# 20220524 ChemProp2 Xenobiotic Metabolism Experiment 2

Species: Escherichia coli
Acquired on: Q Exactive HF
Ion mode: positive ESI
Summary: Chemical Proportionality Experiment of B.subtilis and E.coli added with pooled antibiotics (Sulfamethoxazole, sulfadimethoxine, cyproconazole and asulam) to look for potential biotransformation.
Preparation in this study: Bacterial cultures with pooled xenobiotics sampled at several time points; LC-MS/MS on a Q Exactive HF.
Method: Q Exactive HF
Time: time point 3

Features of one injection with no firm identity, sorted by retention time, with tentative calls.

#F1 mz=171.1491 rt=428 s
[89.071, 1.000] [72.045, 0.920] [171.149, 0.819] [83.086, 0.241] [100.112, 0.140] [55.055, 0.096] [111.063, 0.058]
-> C9H19N2O+; most likely C9H18N2O as [M+H]+. No structure assigned. Confidence 0.90.
Peaks: 55.055 C4H7+; 72.045 C3H6NO+ loss of C6H13N; 83.086 C6H11+ loss of C3H8N2O; 89.071 C3H9N2O+ loss of C6H10; 100.112 C6H14N+ loss of C3H5NO; 171.149 C9H19N2O+ precursor
Possible structures for C9H18N2O [M+H]+ (probability): 3-Cyclohexyl-1,1-dimethylurea, CN(C)C(=O)NC1CCCCC1: 0.28; none of these: 0.72

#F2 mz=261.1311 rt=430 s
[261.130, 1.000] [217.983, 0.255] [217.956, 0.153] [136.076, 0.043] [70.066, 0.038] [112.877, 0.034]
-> Fragments with one fitting formula: 136.076 C8H10NO+, 70.066 C4H8N+. Commonly read as 136.076 (tyrosine immonium), though other structures fit.

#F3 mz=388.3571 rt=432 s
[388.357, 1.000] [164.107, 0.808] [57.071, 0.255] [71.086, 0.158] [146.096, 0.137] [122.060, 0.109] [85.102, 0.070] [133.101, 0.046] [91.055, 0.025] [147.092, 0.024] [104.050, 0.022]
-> C26H46NO+; most likely C26H45NO as [M+H]+. No structure assigned. Confidence 0.74.
Peaks: 57.071 C4H9+; 71.086 C5H11+; 85.102 C6H13+; 122.060 C7H8NO+; 133.101 C10H13+; 146.096 C10H12N+; 164.107 C10H14NO+; 388.357 C26H46NO+ precursor

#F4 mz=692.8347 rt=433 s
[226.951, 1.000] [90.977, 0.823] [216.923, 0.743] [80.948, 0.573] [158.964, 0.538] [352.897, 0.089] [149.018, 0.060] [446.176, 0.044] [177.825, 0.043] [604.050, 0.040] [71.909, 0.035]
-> Reads as inorganic or metal-containing ion. Confidence 0.80.

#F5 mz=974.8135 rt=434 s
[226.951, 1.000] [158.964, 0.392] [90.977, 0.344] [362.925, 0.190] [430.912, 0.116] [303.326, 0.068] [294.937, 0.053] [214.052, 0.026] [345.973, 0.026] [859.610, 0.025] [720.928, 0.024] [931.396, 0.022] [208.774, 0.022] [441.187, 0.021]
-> Likely salt cluster ion: C14H10O24F6Na13+. Confidence 0.88.

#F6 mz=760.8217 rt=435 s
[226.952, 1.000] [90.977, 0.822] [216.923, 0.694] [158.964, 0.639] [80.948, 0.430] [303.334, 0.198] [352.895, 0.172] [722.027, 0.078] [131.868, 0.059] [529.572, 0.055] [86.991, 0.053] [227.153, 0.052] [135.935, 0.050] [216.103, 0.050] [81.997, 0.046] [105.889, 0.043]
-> Likely salt cluster ion: C10H10O20ClNa12+. Confidence 0.74.

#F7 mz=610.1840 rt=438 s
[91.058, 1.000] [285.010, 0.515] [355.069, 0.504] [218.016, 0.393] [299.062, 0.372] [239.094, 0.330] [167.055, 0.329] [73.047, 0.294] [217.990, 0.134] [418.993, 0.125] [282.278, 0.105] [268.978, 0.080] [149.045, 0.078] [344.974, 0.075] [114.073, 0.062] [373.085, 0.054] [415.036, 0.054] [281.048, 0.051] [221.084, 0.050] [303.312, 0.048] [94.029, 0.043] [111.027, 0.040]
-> Reads as siloxane background ion. Confidence 0.95.

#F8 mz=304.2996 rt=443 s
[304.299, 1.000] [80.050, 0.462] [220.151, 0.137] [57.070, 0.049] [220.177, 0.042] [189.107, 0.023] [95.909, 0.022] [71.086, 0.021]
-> The ion is C21H38N+. Class: Pyridines and derivatives. A better scan would help confirm this. Confidence 0.98.
Peaks: 57.070 C4H9+; 71.086 C5H11+; 80.050 C5H6N+; 304.299 C21H38N+ precursor

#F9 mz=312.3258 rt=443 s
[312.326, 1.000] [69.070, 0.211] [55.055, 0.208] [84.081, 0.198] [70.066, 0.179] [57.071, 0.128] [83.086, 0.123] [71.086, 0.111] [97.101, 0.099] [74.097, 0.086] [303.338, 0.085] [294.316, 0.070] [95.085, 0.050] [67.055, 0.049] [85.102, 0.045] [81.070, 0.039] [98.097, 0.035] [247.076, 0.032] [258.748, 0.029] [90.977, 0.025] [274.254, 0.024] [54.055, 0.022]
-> C20H42NO+; most likely C20H41NO as [M+H]+. No structure assigned. Confidence 0.89.
Peaks: 55.055 C4H7+; 57.071 C4H9+; 67.055 C5H7+; 69.070 C5H9+; 70.066 C4H8N+; 71.086 C5H11+; 74.097 C4H12N+; 81.070 C6H9+; 83.086 C6H11+; 84.081 C5H10N+; 85.102 C6H13+; 95.085 C7H11+; 97.101 C7H13+; 98.097 C6H12N+; 294.316 C20H40N+ loss of H2O; 312.326 C20H42NO+ precursor

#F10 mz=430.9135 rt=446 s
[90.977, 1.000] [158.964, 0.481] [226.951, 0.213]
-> Likely salt cluster ion: C6H6O12Na7+. Confidence 0.84.

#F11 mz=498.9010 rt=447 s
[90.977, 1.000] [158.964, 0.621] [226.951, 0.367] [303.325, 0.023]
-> Likely salt cluster ion: C7H3O10F6Na6+. Confidence 0.96.

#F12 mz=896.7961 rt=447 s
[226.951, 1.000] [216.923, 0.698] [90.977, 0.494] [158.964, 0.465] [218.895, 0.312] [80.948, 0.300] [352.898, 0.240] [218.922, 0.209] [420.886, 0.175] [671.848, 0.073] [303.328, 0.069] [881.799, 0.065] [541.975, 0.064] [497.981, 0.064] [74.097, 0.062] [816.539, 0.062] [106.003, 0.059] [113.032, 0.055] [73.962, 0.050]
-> Likely salt cluster ion: C12H12O24ClNa14+. Confidence 0.86.

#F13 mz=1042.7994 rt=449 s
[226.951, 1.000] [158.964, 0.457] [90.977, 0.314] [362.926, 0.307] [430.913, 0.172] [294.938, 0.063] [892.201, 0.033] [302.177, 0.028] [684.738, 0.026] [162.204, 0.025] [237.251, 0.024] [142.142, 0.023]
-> Likely salt cluster ion: C15H11O26F6Na14+. Confidence 0.90.

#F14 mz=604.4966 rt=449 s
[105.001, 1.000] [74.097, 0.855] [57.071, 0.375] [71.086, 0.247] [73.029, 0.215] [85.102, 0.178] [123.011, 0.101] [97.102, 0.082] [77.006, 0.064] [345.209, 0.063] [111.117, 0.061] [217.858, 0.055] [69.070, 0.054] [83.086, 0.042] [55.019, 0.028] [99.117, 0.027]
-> Best ion formula, uncertain: C34H70NO5S+. Confidence 0.64.
Peaks: 57.071 C4H9+; 69.070 C5H9+; 71.086 C5H11+; 73.029 C3H5O2+; 77.006 C2H5OS+; 83.086 C6H11+; 85.102 C6H13+; 97.102 C7H13+; 105.001 C3H5O2S+; 111.117 C8H15+; 123.011 C3H7O3S+

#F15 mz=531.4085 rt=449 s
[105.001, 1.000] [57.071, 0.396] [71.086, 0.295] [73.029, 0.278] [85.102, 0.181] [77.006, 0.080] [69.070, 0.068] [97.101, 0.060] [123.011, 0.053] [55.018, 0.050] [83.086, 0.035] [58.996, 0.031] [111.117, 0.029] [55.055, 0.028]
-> Likely CCCCCCCCCCCCOC(=O)CCSCCC(=O)OCCCCCCC(O)CCCCC or a close isomer (C30H58O5S, [M+H]+). Class: Carboxylic acids and derivatives. Confidence 0.87.
Peaks: 55.018 C3H3O+; 57.071 C4H9+; 69.070 C5H9+; 71.086 C5H11+; 73.029 C3H5O2+; 77.006 C2H5OS+; 85.102 C6H13+; 97.101 C7H13+; 105.001 C3H5O2S+; 123.011 C3H7O3S+
Possible structures for C30H58O5S [M+H]+ (probability): Didodecyl 3,3'-sulphinylbispropionate, CCCCCCCCCCCCOC(=O)CC[S+]([O-])CCC(=O)OCCCCCCCCCCCC: 0.30; CCCCCCCCCCCCOC(=O)CCSCCC(=O)OCCCCCCC(O)CCCCC: 0.05; CCCCCCCCCCCCOC(=O)CCSCC(O)C(=O)OCCCCCCCCCCCC: 0.04; CC(C)CCCCCCCCCOC(=O)CC[S+]([O-])CCC(=O)OCCCCCCCCCC(C)C (in silico): 0.03; CCCCCCCCCCCCOC(=O)CCSCCC(=O)OCCCCCCCCCCCCO (in silico): 0.03; none of these: 0.55

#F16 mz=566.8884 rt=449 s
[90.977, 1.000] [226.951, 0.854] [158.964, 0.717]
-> Reads as inorganic or metal-containing ion. Confidence 0.80.

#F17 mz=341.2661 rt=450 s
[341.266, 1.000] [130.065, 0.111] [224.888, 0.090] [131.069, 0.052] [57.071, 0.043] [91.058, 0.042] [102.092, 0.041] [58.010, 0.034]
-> The ion is C18H38NaO4+. Another ion of the same compound would help confirm this.

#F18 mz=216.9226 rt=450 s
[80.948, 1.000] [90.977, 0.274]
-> Likely salt cluster ion: C2H2O4ClNa4+. Confidence 0.97.

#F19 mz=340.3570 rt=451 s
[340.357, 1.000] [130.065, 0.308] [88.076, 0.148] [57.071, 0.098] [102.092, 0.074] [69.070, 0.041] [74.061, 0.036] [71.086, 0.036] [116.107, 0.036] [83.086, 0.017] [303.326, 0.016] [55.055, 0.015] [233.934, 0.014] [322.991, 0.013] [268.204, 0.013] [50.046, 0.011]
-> The ion is C22H46NO+. Class: Fatty Acyls. Confidence 0.99.
Peaks: 55.055 C4H7+; 57.071 C4H9+; 69.070 C5H9+; 71.086 C5H11+; 74.061 C3H8NO+; 83.086 C6H11+; 88.076 C4H10NO+; 102.092 C5H12NO+; 116.107 C6H14NO+; 340.357 C22H46NO+ precursor

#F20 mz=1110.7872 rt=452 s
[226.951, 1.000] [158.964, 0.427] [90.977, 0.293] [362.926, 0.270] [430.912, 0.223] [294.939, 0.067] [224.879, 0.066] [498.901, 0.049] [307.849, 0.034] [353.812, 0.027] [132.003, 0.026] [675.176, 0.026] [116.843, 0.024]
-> Likely salt cluster ion: C16H12O28F6Na15+. Confidence 0.89.

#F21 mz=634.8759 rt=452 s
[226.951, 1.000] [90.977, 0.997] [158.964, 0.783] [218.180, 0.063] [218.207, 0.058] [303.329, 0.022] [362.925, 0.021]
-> Reads as inorganic or metal-containing ion. Confidence 0.80.

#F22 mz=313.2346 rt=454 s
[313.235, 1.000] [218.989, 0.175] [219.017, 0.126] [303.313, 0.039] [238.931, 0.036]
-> The ion is C16H34NaO4+. Another ion of the same compound would help confirm this.
